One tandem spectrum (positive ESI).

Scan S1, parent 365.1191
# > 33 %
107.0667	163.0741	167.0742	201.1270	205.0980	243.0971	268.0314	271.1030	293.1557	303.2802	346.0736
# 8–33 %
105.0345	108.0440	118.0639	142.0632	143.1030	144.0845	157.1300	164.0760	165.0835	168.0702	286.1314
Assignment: Best ion formula, uncertain: C16H22NaO8+. Another ion of the same compound would help confirm this. Retention 0.8 min.

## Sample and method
Organism or sample type: Homo sapiens
Instrument: maXis
Material: skin swab
Title: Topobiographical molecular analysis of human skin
